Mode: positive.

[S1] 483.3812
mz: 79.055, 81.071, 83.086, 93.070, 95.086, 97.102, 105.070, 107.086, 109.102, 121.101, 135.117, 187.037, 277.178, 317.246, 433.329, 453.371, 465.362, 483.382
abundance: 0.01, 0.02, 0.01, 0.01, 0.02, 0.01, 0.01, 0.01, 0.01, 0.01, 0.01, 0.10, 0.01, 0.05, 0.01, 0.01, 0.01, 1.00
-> Mass differences fit CH2O to 453.371. Low-mass fragments fit 135.117 C10H15+, 121.101 C9H13+, 109.102 C8H13+, 107.086 C8H11+, 105.070 C8H9+, 97.102 C7H13+, 95.086 C7H11+, 93.070 C7H9+, 83.086 C6H11+, 81.071 C6H9+, 79.055 C6H7+. No confident formula. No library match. It comes off at 10.3 min.

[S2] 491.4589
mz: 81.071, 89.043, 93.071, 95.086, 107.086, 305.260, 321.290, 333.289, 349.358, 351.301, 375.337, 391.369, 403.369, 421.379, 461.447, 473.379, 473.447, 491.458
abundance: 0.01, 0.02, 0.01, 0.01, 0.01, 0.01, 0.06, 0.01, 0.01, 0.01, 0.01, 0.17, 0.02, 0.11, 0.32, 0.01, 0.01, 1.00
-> Ranked ion formulas (unconfirmed): C31H59N2O2+ 0.50. If C31H59N2O2+: assigned ions: 461.447 C30H57N2O+, 421.379 C26H49N2O2+, 403.369 C26H47N2O+, 391.369 C25H47N2O+, 351.301 C21H39N2O2+, 321.290 C20H37N2O+. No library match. It comes off at 10.4 min.

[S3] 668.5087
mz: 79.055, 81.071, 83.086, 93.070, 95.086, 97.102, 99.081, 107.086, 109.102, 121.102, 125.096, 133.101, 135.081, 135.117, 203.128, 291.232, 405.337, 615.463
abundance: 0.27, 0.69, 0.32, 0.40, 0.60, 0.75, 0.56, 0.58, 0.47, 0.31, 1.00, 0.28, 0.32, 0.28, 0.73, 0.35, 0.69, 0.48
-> Ranked ion formulas (unconfirmed): C38H70NO8+ 0.76. The first would be C38H69NO8 as [M+H]+. If C38H70NO8+: fragment formulas: 615.463 C38H63O6+, 405.337 C26H45O3+, 291.232 C19H31O2+, 203.128 C10H19O4+, 135.117 C10H15+, 135.081 C9H11O+, 133.101 C10H13+, 125.096 C8H13O+, 121.102 C9H13+, 109.102 C8H13+, 107.086 C8H11+, 99.081 C6H11O+, 97.102 C7H13+, 95.086 C7H11+, 93.070 C7H9+, 83.086 C6H11+, 81.071 C6H9+, 79.055 C6H7+. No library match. It comes off at 10.4 min.

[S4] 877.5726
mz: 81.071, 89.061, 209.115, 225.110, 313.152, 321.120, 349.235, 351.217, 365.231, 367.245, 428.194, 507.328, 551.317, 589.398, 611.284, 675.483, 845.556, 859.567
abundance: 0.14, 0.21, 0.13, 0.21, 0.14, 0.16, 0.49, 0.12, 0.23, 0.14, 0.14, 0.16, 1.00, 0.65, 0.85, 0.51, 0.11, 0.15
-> Low-mass fragments fit 89.061 C4H9O2+, 81.071 C6H9+. Commonly read as 89.061 (polyethylene glycol unit), though other structures fit. No confident formula. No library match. It comes off at 10.5 min.

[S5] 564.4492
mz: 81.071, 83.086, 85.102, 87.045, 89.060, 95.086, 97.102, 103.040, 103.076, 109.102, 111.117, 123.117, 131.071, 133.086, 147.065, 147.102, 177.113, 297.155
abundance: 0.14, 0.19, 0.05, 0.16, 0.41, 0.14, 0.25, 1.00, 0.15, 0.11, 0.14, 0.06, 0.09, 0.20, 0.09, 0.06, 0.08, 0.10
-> Ranked ion formulas (unconfirmed): C30H62NO8+ 0.66. The first would be C30H58O8 as [M+NH4]+. If C30H62NO8+: main product ions: 297.155 C12H25O8+, 147.102 C7H15O3+, 147.065 C6H11O4+, 131.071 C6H11O3+, 123.117 C9H15+, 111.117 C8H15+, 109.102 C8H13+, 103.076 C5H11O2+, 103.040 C4H7O3+, 97.102 C7H13+, 95.086 C7H11+, 87.045 C4H7O2+, 85.102 C6H13+, 83.086 C6H11+, 81.071 C6H9+. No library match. It comes off at 10.7 min.

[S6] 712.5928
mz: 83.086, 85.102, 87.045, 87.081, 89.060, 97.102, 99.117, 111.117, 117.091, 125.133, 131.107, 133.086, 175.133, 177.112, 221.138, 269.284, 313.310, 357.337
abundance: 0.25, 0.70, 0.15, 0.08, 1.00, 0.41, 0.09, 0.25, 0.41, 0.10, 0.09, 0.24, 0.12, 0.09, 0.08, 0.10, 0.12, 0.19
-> Ion C38H82NO10+, likely [M+NH4]+ of C38H78O10; structure open. (p = 0.71). It comes off at 11.1 min.
Peak formulas, by exact mass: 83.086: C6H11+; 85.102: C6H13+; 87.045: C4H7O2+; 87.081: C5H11O+; 97.102: C7H13+; 99.117: C7H15+; 111.117: C8H15+; 117.091: C6H13O2+; 125.133: C9H17+; 131.107: C7H15O2+; 175.133: C9H19O3+; 269.284: C18H37O+; 313.310: C20H41O2+; 357.337: C22H45O3+
Candidates for C38H78O10 [M+NH4]+, with the chance of each: CCCCCCCCCCCCCCOCCOCCOCCOC(C)COC(C)COC(C)COC(C)COC(C)COC(C)CO (in silico), p=8%; CCCCCCCCCCCCCCOCC(C)OCC(C)OCC(C)OCC(C)OCC(C)OCC(C)OCCOCCOCCO, p=6%; none of these, p=86%

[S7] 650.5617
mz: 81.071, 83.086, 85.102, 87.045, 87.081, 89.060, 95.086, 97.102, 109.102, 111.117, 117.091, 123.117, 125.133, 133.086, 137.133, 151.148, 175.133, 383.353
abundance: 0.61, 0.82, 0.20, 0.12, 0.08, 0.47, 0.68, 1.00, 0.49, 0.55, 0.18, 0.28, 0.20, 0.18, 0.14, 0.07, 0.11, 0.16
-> Low-mass fragments fit 151.148 C11H19+, 137.133 C10H17+, 125.133 C9H17+, 123.117 C9H15+, 117.091 C6H13O2+, 111.117 C8H15+, 109.102 C8H13+, 97.102 C7H13+, 95.086 C7H11+, 89.060 C4H9O2+, 87.081 C5H11O+, 87.045 C4H7O2+, 85.102 C6H13+, 83.086 C6H11+, 81.071 C6H9+. Commonly read as 89.060 (polyethylene glycol unit), though other structures fit. No confident formula. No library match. It comes off at 11.2 min.

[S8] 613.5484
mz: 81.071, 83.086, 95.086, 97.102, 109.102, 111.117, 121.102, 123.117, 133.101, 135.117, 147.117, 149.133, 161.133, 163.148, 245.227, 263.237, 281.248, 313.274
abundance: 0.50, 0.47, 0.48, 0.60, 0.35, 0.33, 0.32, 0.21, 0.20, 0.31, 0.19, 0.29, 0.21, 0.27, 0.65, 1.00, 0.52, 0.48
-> Low-mass fragments fit 163.148 C12H19+, 161.133 C12H17+, 149.133 C11H17+, 147.117 C11H15+, 135.117 C10H15+, 133.101 C10H13+, 123.117 C9H15+, 121.102 C9H13+, 111.117 C8H15+, 109.102 C8H13+, 97.102 C7H13+, 95.086 C7H11+, 83.086 C6H11+, 81.071 C6H9+. No confident formula. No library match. It comes off at 11.3 min.

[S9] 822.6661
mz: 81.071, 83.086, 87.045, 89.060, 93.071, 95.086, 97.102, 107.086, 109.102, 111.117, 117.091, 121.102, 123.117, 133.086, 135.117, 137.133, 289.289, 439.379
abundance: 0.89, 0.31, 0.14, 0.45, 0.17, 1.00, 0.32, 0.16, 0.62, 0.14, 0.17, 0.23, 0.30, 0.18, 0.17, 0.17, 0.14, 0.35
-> Low-mass fragments fit 137.133 C10H17+, 135.117 C10H15+, 123.117 C9H15+, 121.102 C9H13+, 117.091 C6H13O2+, 111.117 C8H15+, 109.102 C8H13+, 107.086 C8H11+, 97.102 C7H13+, 95.086 C7H11+, 93.071 C7H9+, 89.060 C4H9O2+, 87.045 C4H7O2+, 83.086 C6H11+, 81.071 C6H9+. Commonly read as 89.060 (polyethylene glycol unit), though other structures fit. No confident formula. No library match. It comes off at 11.4 min.

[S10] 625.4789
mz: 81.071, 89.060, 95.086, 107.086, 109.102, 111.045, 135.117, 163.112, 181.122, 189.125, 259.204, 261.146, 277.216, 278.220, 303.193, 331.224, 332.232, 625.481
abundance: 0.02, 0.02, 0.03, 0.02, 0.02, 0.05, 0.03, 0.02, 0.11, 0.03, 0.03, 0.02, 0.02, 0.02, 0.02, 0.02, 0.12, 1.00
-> Ranked ion formulas (unconfirmed): C35H65N2O7+ 0.50. If C35H65N2O7+: fragments: 331.224 C16H31N2O5+, 303.193 C14H27N2O5+, 277.216 C18H29O2+, 261.146 C11H21N2O5+, 181.122 C11H17O2+, 163.112 C11H15O+, 135.117 C10H15+, 111.045 C6H7O2+, 109.102 C8H13+, 107.086 C8H11+, 95.086 C7H11+, 81.071 C6H9+. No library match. It comes off at 11.4 min.

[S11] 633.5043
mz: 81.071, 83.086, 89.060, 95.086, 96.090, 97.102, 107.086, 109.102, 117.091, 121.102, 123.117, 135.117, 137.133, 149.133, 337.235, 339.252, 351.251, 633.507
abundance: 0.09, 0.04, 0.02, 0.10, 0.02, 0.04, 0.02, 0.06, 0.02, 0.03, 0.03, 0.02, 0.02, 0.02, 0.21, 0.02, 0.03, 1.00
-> Likely rhizochalin, CC(N)C(O)CCCCCCCC(=O)CCCCCCCCCCCCCCC(OC1OC(CO)C(O)C(O)C1O)C(C)N or a close isomer (C34H68N2O8, [M+H]+). (p = 0.70). It comes off at 11.4 min.
Peak formulas, by exact mass: 81.071: C6H9+; 83.086: C6H11+; 95.086: C7H11+; 97.102: C7H13+; 107.086: C8H11+; 109.102: C8H13+; 117.091: C6H13O2+; 121.102: C9H13+; 123.117: C9H15+; 135.117: C10H15+; 137.133: C10H17+; 149.133: C11H17+; 337.235: C15H33N2O6+; 351.251: C16H35N2O6+; 633.507: C34H69N2O8+ (precursor)
Candidates for C34H68N2O8 [M+H]+, with the chance of each: rhizochalin, CC(N)C(O)CCCCCCCC(=O)CCCCCCCCCCCCCCC(OC1OC(CO)C(O)C(O)C1O)C(C)N, p=70%; none of these, p=30%

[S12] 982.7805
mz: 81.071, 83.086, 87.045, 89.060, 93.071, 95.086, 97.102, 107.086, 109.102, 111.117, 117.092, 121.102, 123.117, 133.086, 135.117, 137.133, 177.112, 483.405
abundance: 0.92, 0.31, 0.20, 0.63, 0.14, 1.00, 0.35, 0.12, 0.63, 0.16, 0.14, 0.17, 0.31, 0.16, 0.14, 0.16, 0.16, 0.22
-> Low-mass fragments fit 137.133 C10H17+, 135.117 C10H15+, 133.086 C6H13O3+, 123.117 C9H15+, 121.102 C9H13+, 117.092 C6H13O2+, 111.117 C8H15+, 109.102 C8H13+, 107.086 C8H11+, 97.102 C7H13+, 95.086 C7H11+, 93.071 C7H9+, 89.060 C4H9O2+, 87.045 C4H7O2+, 83.086 C6H11+, 81.071 C6H9+. Commonly read as 133.086 (polyethylene glycol unit), 89.060 (polyethylene glycol unit), though other structures fit. No confident formula. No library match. It comes off at 11.7 min.

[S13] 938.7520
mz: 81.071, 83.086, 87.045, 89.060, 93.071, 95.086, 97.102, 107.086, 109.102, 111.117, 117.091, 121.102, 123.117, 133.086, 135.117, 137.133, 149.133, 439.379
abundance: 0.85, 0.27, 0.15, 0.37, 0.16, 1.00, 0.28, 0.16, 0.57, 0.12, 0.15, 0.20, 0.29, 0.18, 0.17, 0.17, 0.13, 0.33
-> Low-mass fragments fit 149.133 C11H17+, 137.133 C10H17+, 135.117 C10H15+, 123.117 C9H15+, 121.102 C9H13+, 117.091 C6H13O2+, 111.117 C8H15+, 109.102 C8H13+, 107.086 C8H11+, 97.102 C7H13+, 95.086 C7H11+, 93.071 C7H9+, 89.060 C4H9O2+, 87.045 C4H7O2+, 83.086 C6H11+, 81.071 C6H9+. Commonly read as 89.060 (polyethylene glycol unit), though other structures fit. No confident formula. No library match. It comes off at 11.7 min.

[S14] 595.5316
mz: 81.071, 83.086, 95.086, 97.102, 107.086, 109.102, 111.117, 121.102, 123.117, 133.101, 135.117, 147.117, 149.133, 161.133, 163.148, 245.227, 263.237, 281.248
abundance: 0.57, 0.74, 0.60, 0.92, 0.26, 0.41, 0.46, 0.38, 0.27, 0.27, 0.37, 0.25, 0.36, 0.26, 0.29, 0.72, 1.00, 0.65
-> Ion formula probably C37H71O5+. It comes off at 12.5 min.
Peak formulas, by exact mass: 81.071: C6H9+; 83.086: C6H11+; 95.086: C7H11+; 97.102: C7H13+; 107.086: C8H11+; 109.102: C8H13+; 111.117: C8H15+; 121.102: C9H13+; 123.117: C9H15+; 133.101: C10H13+; 135.117: C10H15+; 147.117: C11H15+; 149.133: C11H17+; 161.133: C12H17+; 163.148: C12H19+; 245.227: C18H29+; 263.237: C18H31O+; 281.248: C18H33O2+

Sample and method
Organism: Mus musculus
Acquired on: Q Exactive
Preparation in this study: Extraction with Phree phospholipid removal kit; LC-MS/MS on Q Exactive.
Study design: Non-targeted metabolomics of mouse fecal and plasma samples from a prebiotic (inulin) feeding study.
Treatment: inulin prebiotic
Extract: Phree phospholipid removal kit
Material: feces
Study: Plasma and Fecal Samples
